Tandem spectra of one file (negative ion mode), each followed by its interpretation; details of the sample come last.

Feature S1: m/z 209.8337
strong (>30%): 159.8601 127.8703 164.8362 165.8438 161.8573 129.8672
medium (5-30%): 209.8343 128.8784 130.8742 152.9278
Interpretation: Reads as inorganic or metal-containing ion. Retention time: 7.1 min. Energy setting: 57.

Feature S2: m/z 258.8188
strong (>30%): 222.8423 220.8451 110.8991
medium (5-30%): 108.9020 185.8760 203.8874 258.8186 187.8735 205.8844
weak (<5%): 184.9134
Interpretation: Reads as inorganic or metal-containing ion. Retention time: 7.1 min. Energy setting: 57.

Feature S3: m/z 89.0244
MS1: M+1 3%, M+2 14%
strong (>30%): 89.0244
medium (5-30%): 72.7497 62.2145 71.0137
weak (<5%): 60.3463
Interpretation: The ion is C3H5O3-. This scan alone may not settle the call. Retention time: 7.1 min. Energy setting: 57.

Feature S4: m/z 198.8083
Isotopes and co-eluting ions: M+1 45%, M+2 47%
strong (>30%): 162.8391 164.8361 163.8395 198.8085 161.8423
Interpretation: Reads as inorganic or metal-containing ion. Retention time: 7.1 min. Energy setting: 57.

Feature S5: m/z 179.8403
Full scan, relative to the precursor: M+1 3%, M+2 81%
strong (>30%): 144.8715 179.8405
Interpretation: Reads as inorganic or metal-containing ion. Retention time: 7.1 min. Energy setting: 57.

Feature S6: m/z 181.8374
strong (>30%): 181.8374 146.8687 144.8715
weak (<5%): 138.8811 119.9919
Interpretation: Reads as inorganic or metal-containing ion. This scan alone may not settle the call. Retention time: 7.1 min. Energy setting: 57.

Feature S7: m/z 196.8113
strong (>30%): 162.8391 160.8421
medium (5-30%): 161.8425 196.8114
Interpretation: Reads as inorganic or metal-containing ion. Retention time: 7.1 min. Energy setting: 57.

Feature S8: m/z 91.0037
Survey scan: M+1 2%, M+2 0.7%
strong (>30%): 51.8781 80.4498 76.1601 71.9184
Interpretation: Tentative composition C2H3O4-. This scan alone may not settle the call. Much of the strong signal is not assigned to this ion. Retention time: 7.1 min. Energy setting: 57.

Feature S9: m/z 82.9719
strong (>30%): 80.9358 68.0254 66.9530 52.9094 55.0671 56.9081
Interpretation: Reads as inorganic or metal-containing ion. Retention time: 7.1 min. Energy setting: 57.

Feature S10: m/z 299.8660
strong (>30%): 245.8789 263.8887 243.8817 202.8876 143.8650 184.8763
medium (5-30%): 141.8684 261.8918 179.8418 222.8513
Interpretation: Reads as inorganic or metal-containing ion. Retention time: 7.2 min. Energy setting: 57.

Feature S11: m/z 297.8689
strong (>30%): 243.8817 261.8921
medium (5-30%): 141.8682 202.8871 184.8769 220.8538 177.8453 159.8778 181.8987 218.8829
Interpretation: Reads as inorganic or metal-containing ion. Retention time: 7.2 min. Energy setting: 57.

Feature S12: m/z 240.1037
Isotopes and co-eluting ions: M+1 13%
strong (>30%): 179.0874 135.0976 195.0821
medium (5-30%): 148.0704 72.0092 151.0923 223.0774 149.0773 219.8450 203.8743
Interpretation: Losses from the precursor: NH3 to 223.0774, CH3NO to 195.0821. No confident formula. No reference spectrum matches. Retention time: 7.2 min. Energy setting: 57.

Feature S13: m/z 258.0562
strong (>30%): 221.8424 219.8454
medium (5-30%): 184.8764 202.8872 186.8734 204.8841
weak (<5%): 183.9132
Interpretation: Reads as inorganic or metal-containing ion. The spectrum may be mixed. Retention time: 7.2 min. Energy setting: 57.

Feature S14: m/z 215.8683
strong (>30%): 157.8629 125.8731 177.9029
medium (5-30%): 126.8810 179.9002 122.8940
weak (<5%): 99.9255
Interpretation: Reads as inorganic or metal-containing ion. Retention time: 7.2 min. Energy setting: 57.

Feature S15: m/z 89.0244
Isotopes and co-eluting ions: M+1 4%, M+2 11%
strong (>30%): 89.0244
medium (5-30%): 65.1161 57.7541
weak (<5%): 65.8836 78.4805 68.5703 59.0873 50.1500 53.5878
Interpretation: Tentative composition C3H5O3-. This scan alone may not settle the call. Retention time: 7.2 min. Energy setting: 57.

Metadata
Species: Homo sapiens; Rickettsia parkeri
Instrument: Thermo Q Exactive HF hybrid Orbitrap
Time: 4 days
Material: A549 cells
Treatment: Rickettsia parkeri infection
Strain: A549
Run details: genotype: Rickettsia parkeri & human
Title: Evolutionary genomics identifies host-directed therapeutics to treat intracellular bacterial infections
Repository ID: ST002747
